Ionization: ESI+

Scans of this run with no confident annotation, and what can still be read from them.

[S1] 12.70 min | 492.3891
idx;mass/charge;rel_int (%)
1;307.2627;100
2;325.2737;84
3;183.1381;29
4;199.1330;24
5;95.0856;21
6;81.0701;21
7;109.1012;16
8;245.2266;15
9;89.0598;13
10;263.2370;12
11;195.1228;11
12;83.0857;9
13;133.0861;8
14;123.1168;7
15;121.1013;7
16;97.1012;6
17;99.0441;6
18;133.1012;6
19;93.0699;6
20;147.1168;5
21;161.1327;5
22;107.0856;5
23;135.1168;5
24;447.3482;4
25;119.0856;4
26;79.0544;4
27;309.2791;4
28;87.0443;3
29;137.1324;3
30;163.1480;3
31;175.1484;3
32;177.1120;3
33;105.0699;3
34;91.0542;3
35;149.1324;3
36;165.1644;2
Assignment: Best ion formula, uncertain: C26H54NO7+. The call may need more than this one scan. Much of the strong signal is not assigned to this ion.

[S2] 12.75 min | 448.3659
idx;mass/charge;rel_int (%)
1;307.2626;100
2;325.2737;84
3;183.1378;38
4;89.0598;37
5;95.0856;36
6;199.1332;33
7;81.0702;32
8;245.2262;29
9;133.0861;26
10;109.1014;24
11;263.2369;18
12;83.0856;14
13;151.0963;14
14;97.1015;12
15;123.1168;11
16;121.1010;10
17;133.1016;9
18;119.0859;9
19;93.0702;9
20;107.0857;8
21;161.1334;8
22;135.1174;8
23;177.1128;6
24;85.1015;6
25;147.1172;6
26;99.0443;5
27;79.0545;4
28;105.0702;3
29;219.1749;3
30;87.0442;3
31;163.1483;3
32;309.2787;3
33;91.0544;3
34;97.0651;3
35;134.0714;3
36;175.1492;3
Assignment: By mass alone: 161.1334 C12H17+, 147.1172 C11H15+, 135.1174 C10H15+, 133.1016 C10H13+, 133.0861 C6H13O3+, 123.1168 C9H15+, 121.1010 C9H13+, 119.0859 C9H11+, 109.1014 C8H13+, 107.0857 C8H11+, 99.0443 C5H7O2+, 97.1015 C7H13+, 95.0856 C7H11+, 93.0702 C7H9+, 89.0598 C4H9O2+, 85.1015 C6H13+, 83.0856 C6H11+, 81.0702 C6H9+. Often a marker: 133.0861 (polyethylene glycol unit), 89.0598 (polyethylene glycol unit); isomers are possible. No confident formula. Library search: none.

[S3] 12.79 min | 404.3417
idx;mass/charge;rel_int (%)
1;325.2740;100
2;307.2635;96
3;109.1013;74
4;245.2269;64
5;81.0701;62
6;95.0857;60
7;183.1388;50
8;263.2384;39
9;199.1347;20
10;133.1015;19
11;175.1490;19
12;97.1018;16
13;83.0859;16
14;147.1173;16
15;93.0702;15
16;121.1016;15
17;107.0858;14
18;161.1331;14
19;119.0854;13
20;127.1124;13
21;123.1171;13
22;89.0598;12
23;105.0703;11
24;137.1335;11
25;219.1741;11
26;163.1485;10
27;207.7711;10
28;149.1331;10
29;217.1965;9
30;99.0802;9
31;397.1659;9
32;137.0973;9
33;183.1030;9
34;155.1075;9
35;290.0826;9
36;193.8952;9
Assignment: By mass alone: 163.1485 C12H19+, 161.1331 C12H17+, 155.1075 C9H15O2+, 149.1331 C11H17+, 147.1173 C11H15+, 133.1015 C10H13+, 127.1124 C8H15O+, 123.1171 C9H15+, 121.1016 C9H13+, 119.0854 C9H11+, 109.1013 C8H13+, 107.0858 C8H11+, 105.0703 C8H9+, 97.1018 C7H13+, 95.0857 C7H11+, 93.0702 C7H9+, 89.0598 C4H9O2+, 83.0859 C6H11+, 81.0701 C6H9+. No confident formula. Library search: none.

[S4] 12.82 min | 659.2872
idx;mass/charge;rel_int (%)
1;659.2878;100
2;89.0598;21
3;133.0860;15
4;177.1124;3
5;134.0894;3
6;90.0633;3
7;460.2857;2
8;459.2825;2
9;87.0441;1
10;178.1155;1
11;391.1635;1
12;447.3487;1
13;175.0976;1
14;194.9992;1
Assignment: [M+Na]+ of C33H50O8P2; best candidate, uncertain: CC(C)(C)c1ccc(OP2(=O)OCC3(CO2)COP(=O)(Oc2ccc(C(C)(C)C)cc2C(C)(C)C)OC3)c(C(C)(C)C)c1. Another ion of the same compound would help confirm this.

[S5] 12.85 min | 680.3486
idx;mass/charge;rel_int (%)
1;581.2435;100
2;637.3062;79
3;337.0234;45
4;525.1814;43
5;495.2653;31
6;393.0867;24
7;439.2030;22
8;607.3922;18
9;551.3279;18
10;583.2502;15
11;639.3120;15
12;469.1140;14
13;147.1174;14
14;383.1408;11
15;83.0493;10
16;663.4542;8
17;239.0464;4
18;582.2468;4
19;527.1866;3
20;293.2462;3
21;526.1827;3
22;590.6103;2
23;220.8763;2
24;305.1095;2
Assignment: By mass alone: 147.1174 C11H15+, 83.0493 C5H7O+. No confident formula. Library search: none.

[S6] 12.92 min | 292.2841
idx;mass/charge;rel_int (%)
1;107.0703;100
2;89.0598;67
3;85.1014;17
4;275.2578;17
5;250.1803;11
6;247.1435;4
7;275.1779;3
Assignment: [M+NH4]+ of C16H34O3; a weak lead is 2-(2-dodecoxyethoxy)ethanol, CCCCCCCCCCCCOCCOCCO or something close to it. Likely class: Organooxygen compounds.
Structure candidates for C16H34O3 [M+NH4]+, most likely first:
  2-(2-dodecoxyethoxy)ethanol, CCCCCCCCCCCCOCCOCCO 0.54
  2-[2-(10-methylundecoxy)ethoxy]ethanol, CC(C)CCCCCCCCCOCCOCCO 0.04
  2-[2-(9-methylundecoxy)ethoxy]ethanol, CCC(C)CCCCCCCCOCCOCCO 0.03
  other 0.39
Peak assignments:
  275.2578 C16H35O3+ loss of NH3
  107.0703 C4H11O3+
  85.1014 C6H13+

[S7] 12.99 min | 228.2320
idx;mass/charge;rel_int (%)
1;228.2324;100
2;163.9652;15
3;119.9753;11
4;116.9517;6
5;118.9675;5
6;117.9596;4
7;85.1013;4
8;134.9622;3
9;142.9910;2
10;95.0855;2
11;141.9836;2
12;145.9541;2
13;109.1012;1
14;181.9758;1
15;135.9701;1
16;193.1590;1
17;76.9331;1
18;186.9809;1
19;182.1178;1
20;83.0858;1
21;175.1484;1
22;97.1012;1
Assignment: Likely inorganic or metal-containing ion.

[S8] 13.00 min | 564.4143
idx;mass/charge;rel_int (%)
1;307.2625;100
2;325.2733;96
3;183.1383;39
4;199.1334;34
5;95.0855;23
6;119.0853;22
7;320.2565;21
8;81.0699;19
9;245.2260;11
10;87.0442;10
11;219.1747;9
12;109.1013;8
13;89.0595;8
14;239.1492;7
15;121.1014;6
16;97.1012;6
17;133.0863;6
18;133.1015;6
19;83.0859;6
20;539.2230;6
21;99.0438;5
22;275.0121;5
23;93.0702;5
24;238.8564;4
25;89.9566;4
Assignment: By mass alone: 133.1015 C10H13+, 133.0863 C6H13O3+, 121.1014 C9H13+, 119.0853 C9H11+, 109.1013 C8H13+, 97.1012 C7H13+, 95.0855 C7H11+, 89.0595 C4H9O2+, 87.0442 C4H7O2+, 83.0859 C6H11+, 81.0699 C6H9+. No confident formula. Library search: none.

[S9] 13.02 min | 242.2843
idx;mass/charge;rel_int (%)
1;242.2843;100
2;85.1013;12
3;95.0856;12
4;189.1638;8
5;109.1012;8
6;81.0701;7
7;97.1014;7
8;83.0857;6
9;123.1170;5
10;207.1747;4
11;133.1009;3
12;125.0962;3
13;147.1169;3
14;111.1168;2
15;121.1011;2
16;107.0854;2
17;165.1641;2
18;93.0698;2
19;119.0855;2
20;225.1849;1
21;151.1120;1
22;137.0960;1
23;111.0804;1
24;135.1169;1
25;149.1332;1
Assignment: The ion is C16H36N+.

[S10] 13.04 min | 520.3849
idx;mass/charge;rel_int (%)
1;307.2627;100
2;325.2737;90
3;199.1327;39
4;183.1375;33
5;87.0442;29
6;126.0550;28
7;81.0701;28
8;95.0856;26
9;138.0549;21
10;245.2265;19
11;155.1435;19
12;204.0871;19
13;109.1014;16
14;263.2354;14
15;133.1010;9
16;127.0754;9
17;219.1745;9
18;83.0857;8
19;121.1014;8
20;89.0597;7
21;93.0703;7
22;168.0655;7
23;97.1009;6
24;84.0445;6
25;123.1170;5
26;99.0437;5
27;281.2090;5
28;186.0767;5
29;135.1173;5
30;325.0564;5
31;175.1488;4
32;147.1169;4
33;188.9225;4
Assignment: Tentative formulas, best first: C27H54NO8+ 0.61. Under C27H54NO8+: fragment formulas: 325.2737 C20H37O3+, 263.2354 C18H31O+, 245.2265 C18H29+, 219.1745 C15H23O+, 204.0871 C8H14NO5+, 199.1327 C11H19O3+, 186.0767 C8H12NO4+, 183.1375 C11H19O2+, 175.1488 C13H19+, 168.0655 C8H10NO3+, 155.1435 C10H19O+, 147.1169 C11H15+, 135.1173 C10H15+, 133.1010 C10H13+, 127.0754 C7H11O2+, 123.1170 C9H15+, 121.1014 C9H13+, 109.1014 C8H13+, 99.0437 C5H7O2+, 97.1009 C7H13+, 95.0856 C7H11+, 93.0703 C7H9+, 87.0442 C4H7O2+, 83.0857 C6H11+, 81.0701 C6H9+. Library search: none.

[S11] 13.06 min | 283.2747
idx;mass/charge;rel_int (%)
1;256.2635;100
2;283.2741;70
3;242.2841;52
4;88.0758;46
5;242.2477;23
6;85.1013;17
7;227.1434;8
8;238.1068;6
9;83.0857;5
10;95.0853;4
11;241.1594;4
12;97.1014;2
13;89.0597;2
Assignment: Best ion formula, uncertain: C17H35N2O+.
Peak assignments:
  283.2741 precursor
  256.2635 C16H34NO+ loss of HCN
  242.2477 C15H32NO+ loss of C2H3N
  95.0853 C7H11+
  88.0758 C4H10NO+
  85.1013 C6H13+
  83.0857 C6H11+

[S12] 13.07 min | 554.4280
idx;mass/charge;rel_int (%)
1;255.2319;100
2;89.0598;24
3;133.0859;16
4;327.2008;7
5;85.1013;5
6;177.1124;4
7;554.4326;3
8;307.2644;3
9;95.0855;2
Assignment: [M+NH4]+ of C28H56O9; a weak lead is CCCCCCCCCCCCCC(=O)OCCOCCOCCOCCOCCOCCOCCO or something close to it.
Structure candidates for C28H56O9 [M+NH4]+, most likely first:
  CCCCCCCCCCCCCC(=O)OCCOCCOCCOCCOCCOCCOCCO 0.64
  other 0.36
Peak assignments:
  554.4326 precursor
  327.2008 C14H31O8+
  255.2319 C16H31O2+
  177.1124 C8H17O4+
  133.0859 C6H13O3+
  89.0598 C4H9O2+
  85.1013 C6H13+

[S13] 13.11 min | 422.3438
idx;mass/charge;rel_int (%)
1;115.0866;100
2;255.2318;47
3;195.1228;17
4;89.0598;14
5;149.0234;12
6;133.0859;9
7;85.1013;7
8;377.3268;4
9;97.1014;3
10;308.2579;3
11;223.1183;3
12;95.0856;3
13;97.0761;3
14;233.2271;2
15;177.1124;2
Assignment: By mass alone: 115.0866 C5H11N2O+, 89.0598 C4H9O2+, 85.1013 C6H13+. No confident formula. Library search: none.

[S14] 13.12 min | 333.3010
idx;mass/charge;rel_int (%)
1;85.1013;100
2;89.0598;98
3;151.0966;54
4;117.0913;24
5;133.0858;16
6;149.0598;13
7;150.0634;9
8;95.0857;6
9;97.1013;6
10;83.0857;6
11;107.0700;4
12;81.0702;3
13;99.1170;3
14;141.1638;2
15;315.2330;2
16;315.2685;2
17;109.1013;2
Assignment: [M+H]+ of C19H40O4; a weak lead is 2-[2-(2-tridecoxyethoxy)ethoxy]ethanol, CCCCCCCCCCCCCOCCOCCOCCO or something close to it.
Structure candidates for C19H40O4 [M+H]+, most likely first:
  1-[1-(1-decoxypropan-2-yloxy)propan-2-yloxy]propan-2-ol, CCCCCCCCCCOCC(C)OCC(C)OCC(C)O 0.26
  2-[2-(2-tridecoxyethoxy)ethoxy]ethanol, CCCCCCCCCCCCCOCCOCCOCCO 0.11
  CC(CO)OCC(C)OCC(C)OC(C)(C)C(C)CC(C)(C)C 0.03
  other 0.60
Peak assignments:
  151.0966 C6H15O4+
  117.0913 C6H13O2+
  107.0700 C4H11O3+
  97.1013 C7H13+
  95.0857 C7H11+
  85.1013 C6H13+
  83.0857 C6H11+

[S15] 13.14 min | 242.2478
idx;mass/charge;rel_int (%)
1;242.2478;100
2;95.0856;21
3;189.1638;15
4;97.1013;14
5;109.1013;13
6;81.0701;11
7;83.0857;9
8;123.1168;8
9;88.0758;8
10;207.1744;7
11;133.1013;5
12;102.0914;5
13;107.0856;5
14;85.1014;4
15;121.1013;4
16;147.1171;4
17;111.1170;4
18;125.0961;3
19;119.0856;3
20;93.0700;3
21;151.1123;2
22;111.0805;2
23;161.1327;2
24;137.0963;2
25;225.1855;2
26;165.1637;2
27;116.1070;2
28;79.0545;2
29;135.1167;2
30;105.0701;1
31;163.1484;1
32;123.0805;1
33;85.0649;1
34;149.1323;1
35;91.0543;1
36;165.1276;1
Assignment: C15H32NO+; most likely C15H31NO as [M+H]+. No structure assigned.
Peak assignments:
  242.2478 precursor
  165.1637 C12H21+ loss of C3H11NO
  125.0961 C8H13O+
  123.1168 C9H15+
  121.1013 C9H13+
  116.1070 C6H14NO+
  111.1170 C8H15+
  111.0805 C7H11O+
  109.1013 C8H13+
  107.0856 C8H11+
  102.0914 C5H12NO+
  97.1013 C7H13+
  95.0856 C7H11+
  93.0700 C7H9+
  88.0758 C4H10NO+
  85.1014 C6H13+
  85.0649 C5H9O+
  83.0857 C6H11+
  81.0701 C6H9+
  79.0545 C6H7+

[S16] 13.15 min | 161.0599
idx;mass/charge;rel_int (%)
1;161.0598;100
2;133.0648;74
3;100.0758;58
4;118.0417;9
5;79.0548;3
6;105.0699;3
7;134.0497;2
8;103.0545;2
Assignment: C10H9O2+; most likely C10H10O3 as [M+H-H2O]+. No structure assigned.
Structure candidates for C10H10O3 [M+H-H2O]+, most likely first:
  3-Methoxycinnamic acid, COc1cccc(C=CC(=O)O)c1 0.10
  other 0.90
Peak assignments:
  161.0598 precursor
  133.0648 C9H9O+ loss of CO
  118.0417 C8H6O+•
  105.0699 C8H9+ loss of C2O2
  79.0548 C6H7+ loss of C4H2O2
